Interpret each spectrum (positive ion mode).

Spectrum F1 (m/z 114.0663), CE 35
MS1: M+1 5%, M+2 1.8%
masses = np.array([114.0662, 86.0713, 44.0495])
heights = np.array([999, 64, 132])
assignment = ["C4H8N3O+ (precursor)", "C3H8N3+ (CO lost)", "C2H6N+ (C2H2N2O lost)"]
What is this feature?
[M+H]+ of C4H7N3O, probably Creatinine, CN1CC(=O)NC1=N. Estimated probability 0.85. RT = 1.5 min.
Structure candidates for C4H7N3O [M+H]+, most likely first: Creatinine, CN1CC(=O)NC1=N 85% | something else 15%

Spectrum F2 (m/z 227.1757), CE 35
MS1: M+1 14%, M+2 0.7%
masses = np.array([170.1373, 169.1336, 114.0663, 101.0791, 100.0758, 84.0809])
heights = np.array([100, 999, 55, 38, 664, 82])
assignment = ["", "C9H17N2O+ (C3H6O lost)", "", "", "C5H10NO+", "C5H10N+"]
Identity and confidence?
Ion C12H23N2O2+, likely [M+H]+ of C12H22N2O2; structure open. Estimated probability 0.90. RT = 1.5 min

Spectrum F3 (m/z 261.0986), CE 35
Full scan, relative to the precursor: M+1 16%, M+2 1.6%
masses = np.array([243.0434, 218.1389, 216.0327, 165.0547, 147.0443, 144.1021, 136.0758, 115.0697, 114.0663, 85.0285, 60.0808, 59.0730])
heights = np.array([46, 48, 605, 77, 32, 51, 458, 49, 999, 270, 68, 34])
assignment = ["", "", "", "C9H9O3+ (C3H4N4 lost)", "", "", "C8H10NO+", "", "C4H8N3O+", "C4H5O2+", "", ""]
What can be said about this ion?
Ion C12H13N4O3+, likely [M+H]+ of C12H12N4O3; structure open. This scan alone may not settle the call. Estimated probability 0.73. RT = 1.5 min.
Structure candidates for C12H12N4O3 [M+H]+, most likely first: CN1C(N)=NC(=O)C1C1(O)C(=O)Nc2ccccc21 26% | something else 74%

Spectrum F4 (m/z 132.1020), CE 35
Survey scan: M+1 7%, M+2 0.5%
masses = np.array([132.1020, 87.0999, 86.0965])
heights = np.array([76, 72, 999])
assignment = ["C6H14NO2+ (precursor)", "", "C5H12N+ (CH2O2 lost)"]
What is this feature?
[M+H]+ of C6H13NO2; a weak lead is Leucine, CC(C)CC(N)C(=O)O or something close to it. Estimated probability 0.56. RT = 1.6 min.
Structure candidates for C6H13NO2 [M+H]+, most likely first: Leucine, CC(C)CC(N)C(=O)O 56% | Isoleucine, CCC(C)C(N)C(=O)O 8% | something else 36%

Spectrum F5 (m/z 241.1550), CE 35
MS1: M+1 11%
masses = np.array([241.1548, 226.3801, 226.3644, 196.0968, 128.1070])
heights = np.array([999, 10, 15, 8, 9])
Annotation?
Composition C12H21N2O3+; not identified further. This scan alone may not settle the call. RT = 1.6 min

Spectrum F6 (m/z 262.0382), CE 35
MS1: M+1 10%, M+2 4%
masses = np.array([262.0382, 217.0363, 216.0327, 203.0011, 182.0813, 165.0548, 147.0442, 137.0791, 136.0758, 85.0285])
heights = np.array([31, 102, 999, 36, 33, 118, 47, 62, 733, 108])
assignment = ["C9H12NO6S+ (precursor)", "", "C8H10NO4S+ (CH2O2 lost)", "", "", "C9H9O3+ (H3NO3S lost)", "", "", "C8H10NO+ tyrosine immonium", "C4H5O2+"]
What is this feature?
[M+H]+ of C9H11NO6S, probably tyrosine O-sulfate, NC(Cc1ccc(OS(=O)(=O)O)cc1)C(=O)O. Estimated probability 0.75. RT = 1.6 min.
Structure candidates for C9H11NO6S [M+H]+, most likely first: tyrosine O-sulfate, NC(Cc1ccc(OS(=O)(=O)O)cc1)C(=O)O 75% | something else 25%

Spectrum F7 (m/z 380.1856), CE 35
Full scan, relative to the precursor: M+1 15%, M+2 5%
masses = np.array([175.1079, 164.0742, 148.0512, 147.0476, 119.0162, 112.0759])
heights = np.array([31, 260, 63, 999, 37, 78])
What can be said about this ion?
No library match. Formula candidates: C15H30N3O6S+ (score 0.90, explains 89%). Top candidate: [M+H]+ of C15H29N3O6S. If C15H30N3O6S+: main product ions: 164.0742 C6H14NO2S+, 147.0476 C6H11O2S+, 112.0759 C6H10NO+. RT = 1.8 min

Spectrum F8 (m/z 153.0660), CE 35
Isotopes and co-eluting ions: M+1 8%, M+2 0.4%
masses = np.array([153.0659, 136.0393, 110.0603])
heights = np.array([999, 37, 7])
assignment = ["C7H9N2O2+ (precursor)", "C7H6NO2+ (NH3 lost)", "C6H8NO+ (HNCO lost)"]
Annotation?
Ion C7H9N2O2+, likely [M+H]+ of C7H8N2O2; structure open. This scan alone may not settle the call. Estimated probability 0.87. RT = 1.8 min.
Structure candidates for C7H8N2O2 [M+H]+, most likely first: N1-Methyl-4-pyridone-3-carboxamide, Cn1ccc(=O)c(C(N)=O)c1 28% | 1,5,6,7-tetrahydrocyclopenta[d]pyrimidine-2,4-dione, O=c1[nH]c2c(c(=O)[nH]1)CCC2 3% | something else 69%

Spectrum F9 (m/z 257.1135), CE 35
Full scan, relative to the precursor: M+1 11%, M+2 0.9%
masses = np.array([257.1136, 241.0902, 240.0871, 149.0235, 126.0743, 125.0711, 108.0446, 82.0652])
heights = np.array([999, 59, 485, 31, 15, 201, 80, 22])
assignment = ["C11H17N2O5+ (precursor)", "", "C11H14NO5+ (NH3 lost)", "C8H5O3+", "", "C6H9N2O+", "C6H6NO+", "C5H8N+"]
What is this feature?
Tentatively 1-(beta-Ribofuranosyl)-1,4-dihydronicotinamide, NC(=O)C1=CN(C2OC(CO)C(O)C2O)C=CC1 (C11H16N2O5, [M+H]+). Estimated probability 0.58. RT = 1.9 min.
Structure candidates for C11H16N2O5 [M+H]+, most likely first: 1-(beta-Ribofuranosyl)-1,4-dihydronicotinamide, NC(=O)C1=CN(C2OC(CO)C(O)C2O)C=CC1 58% | NC(=O)C1=CN(C2(O)COC(CO)C2O)C=CC1 3% | something else 39%

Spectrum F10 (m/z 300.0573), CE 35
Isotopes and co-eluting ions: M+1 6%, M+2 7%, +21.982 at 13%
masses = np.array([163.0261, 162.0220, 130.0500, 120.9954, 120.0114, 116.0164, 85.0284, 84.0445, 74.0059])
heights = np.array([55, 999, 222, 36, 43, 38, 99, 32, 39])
assignment = ["", "C5H8NO3S+", "C5H8NO3+", "", "C3H6NO2S+", "", "C4H5O2+", "", ""]
Identity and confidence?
Ion C9H18NO6S2+, likely [M+H]+ of C9H17NO6S2; structure open. Class: Carboxylic acids and derivatives. This scan alone may not settle the call. Estimated probability 0.81. RT = 1.9 min

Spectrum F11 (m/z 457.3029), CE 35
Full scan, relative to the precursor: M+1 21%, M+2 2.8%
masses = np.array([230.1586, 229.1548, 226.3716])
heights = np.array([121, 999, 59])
assignment = ["", "C11H21N2O3+", ""]
Best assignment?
Ion formula probably C22H41N4O6+. Estimated probability 0.65. RT = 2.0 min

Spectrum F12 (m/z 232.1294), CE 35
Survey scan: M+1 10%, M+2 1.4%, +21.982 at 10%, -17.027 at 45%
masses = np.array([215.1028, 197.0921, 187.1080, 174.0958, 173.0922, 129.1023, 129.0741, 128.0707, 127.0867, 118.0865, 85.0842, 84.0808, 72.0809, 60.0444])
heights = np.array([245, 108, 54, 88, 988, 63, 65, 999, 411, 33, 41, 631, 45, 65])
assignment = ["C9H15N2O4+ (NH3 lost)", "C9H13N2O3+ (H2O + NH3 lost)", "C8H15N2O3+ (CH3NO lost)", "", "C7H13N2O3+ (C2H5NO lost)", "C6H13N2O+", "", "C6H10NO2+", "C6H11N2O+", "", "", "C5H10N+", "C4H10N+", "C2H6NO+"]
Best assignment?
Tentatively N-acetylhomocitrulline, CC(=O)NC(CCCCNC(N)=O)C(=O)O (C9H17N3O4, [M+H]+). Class: Carboxylic acids and derivatives. Estimated probability 0.58. RT = 2.0 min.
Structure candidates for C9H17N3O4 [M+H]+, most likely first: N-acetylhomocitrulline, CC(=O)NC(CCCCNC(N)=O)C(=O)O 58% | 6-acetamido-2-(carbamoylamino)hexanoic acid, CC(=O)NCCCCC(NC(N)=O)C(=O)O 4% | something else 38%

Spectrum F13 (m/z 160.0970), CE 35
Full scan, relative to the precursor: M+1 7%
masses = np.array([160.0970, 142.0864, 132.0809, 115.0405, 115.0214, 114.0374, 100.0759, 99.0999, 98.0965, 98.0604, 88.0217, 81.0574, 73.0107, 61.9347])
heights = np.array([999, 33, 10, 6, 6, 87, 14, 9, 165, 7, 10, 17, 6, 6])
assignment = ["C7H14NO3+ (precursor)", "C7H12NO2+ (H2O lost)", "", "", "", "", "C5H10NO+ (C2H4O2 lost)", "", "C6H12N+ (CH2O3 lost)", "C5H8NO+ (C2H6O2 lost)", "", "", "", ""]
Which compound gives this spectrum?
Ion C7H14NO3+, likely [M+H]+ of C7H13NO3; structure open. Estimated probability 0.72. RT = 2.1 min

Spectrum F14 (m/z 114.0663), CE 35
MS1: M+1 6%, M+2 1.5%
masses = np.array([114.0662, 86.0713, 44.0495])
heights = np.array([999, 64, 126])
assignment = ["C4H8N3O+ (precursor)", "C3H8N3+ (CO lost)", "C2H6N+ (C2H2N2O lost)"]
Which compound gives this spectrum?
[M+H]+ of C4H7N3O, probably Creatinine, CN1CC(=O)NC1=N. Estimated probability 0.85. RT = 2.3 min.
Structure candidates for C4H7N3O [M+H]+, most likely first: Creatinine, CN1CC(=O)NC1=N 85% | something else 15%

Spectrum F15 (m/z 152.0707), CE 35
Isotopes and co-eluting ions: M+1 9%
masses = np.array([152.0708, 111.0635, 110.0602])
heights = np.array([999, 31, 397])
assignment = ["C8H10NO2+ (precursor)", "", "C6H8NO+ (C2H2O lost)"]
Which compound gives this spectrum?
Ion C8H10NO2+, likely [M+H]+ of C8H9NO2; structure open. This scan alone may not settle the call. Estimated probability 0.73. RT = 2.3 min.
Structure candidates for C8H9NO2 [M+H]+, most likely first: Acetaminophen, CC(=O)Nc1ccc(O)cc1 10% | something else 90%

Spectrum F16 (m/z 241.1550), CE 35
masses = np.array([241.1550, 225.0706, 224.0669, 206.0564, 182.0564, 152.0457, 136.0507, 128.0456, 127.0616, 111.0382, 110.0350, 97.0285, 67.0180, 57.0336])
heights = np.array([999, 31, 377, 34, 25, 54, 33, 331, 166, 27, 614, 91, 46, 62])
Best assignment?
Composition C12H21N2O3+; not identified further. This scan alone may not settle the call. The spectrum may be mixed. RT = 2.3 min

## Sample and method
Acquired on: Thermo Orbitrap Exploris 480
Preparation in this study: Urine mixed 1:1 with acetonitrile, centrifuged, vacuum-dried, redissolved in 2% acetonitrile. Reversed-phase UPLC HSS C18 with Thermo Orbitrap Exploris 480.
Run type: pooled QC
Run details: sample source: Solvent Mixture; material: Urine; chromatography: Reversed phase; ACQUITY UPLC HSS C18 (100 x 2.1mm,1.8um)
Dataset: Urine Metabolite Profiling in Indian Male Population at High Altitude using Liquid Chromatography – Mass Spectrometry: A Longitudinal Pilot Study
